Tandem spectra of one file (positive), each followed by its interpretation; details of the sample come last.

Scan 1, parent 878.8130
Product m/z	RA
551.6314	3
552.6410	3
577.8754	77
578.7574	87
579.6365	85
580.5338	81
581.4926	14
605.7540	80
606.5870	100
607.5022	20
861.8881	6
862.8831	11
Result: Tentative composition C55H108NO6+. A better scan would help confirm this. RT 28.3 min.

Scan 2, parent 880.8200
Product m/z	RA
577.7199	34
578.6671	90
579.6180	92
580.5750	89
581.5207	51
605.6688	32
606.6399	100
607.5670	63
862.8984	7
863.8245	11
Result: Composition C55H108NO6+; not identified further. What was isolated is the M+2 isotope of that ion. RT 28.3 min.

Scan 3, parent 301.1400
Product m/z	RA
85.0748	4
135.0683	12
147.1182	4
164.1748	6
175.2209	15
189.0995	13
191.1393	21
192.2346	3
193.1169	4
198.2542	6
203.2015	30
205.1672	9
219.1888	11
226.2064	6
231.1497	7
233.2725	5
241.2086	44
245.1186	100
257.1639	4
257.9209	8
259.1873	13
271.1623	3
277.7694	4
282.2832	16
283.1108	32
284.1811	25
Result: Tentative composition C16H22NaO4+. RT 28.5 min.

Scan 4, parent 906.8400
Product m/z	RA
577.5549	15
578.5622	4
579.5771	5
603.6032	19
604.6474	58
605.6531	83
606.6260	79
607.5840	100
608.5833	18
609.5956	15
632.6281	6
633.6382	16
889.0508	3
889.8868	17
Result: Tentative composition C57H110NO6+. What was isolated is the M+2 isotope of that ion. RT 28.5 min.

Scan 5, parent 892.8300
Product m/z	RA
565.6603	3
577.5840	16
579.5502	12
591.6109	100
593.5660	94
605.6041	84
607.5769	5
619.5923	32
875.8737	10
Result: Tentative composition C56H110NO6+. A better scan would help confirm this. RT 28.6 min.

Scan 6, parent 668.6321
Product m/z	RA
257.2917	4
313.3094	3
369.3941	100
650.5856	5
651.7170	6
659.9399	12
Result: Tentative composition C45H82NO2+. A better scan would help confirm this. RT 28.7 min.

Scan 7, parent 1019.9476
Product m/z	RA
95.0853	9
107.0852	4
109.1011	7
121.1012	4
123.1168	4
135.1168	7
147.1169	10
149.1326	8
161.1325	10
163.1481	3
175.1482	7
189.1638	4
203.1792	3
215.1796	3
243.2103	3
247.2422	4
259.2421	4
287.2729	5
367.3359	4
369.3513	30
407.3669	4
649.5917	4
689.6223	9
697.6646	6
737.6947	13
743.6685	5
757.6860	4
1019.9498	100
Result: C72H123O2+; most likely C72H122O2 as [M+H]+. No structure assigned. A better scan would help confirm this. RT 28.8 min.
Peak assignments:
  1019.9498: precursor
  757.6860: C53H89O2+
  743.6685: C52H87O2+
  737.6947: C54H89+
  697.6646: C51H85+
  689.6223: C48H81O2+
  649.5917: C45H77O2+
  407.3669: C30H47+
  369.3513: C27H45+
  367.3359: C27H43+
  287.2729: C21H35+
  259.2421: C19H31+
  247.2422: C18H31+
  243.2103: C18H27+
  215.1796: C16H23+
  203.1792: C15H23+
  189.1638: C14H21+
  175.1482: C13H19+
  163.1481: C12H19+
  161.1325: C12H17+
  149.1326: C11H17+
  147.1169: C11H15+
  135.1168: C10H15+
  123.1168: C9H15+
  121.1012: C9H13+
  109.1011: C8H13+
  107.0852: C8H11+
  95.0853: C7H11+
Ranked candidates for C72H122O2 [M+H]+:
  CC(C)CCCC(C)C1CCC2C3CC=C4CC(CCCCCCCCC=CCCCCCCCC(=O)OC5CCC6(C)C(=CCC7C6CCC6(C)C(C(C)CCCC(C)C)CCC76)C5)CCC4(C)C3CCC12C (0.25)
  not listed (0.75)

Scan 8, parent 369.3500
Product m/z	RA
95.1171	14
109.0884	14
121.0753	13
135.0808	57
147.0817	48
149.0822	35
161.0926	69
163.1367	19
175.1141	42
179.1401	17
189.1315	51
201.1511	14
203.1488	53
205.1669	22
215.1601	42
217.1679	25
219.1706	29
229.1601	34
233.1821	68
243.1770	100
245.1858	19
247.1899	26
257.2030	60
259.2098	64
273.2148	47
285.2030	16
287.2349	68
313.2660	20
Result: Composition C27H45+; not identified further. A better scan would help confirm this. Much of the strong signal is not assigned to this ion. RT 28.8 min.

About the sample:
Mass spectrometer: LTQ Velos ETD
Run type: pooled QC
Method: LC-MS/MS lipidomics positive mode
Title: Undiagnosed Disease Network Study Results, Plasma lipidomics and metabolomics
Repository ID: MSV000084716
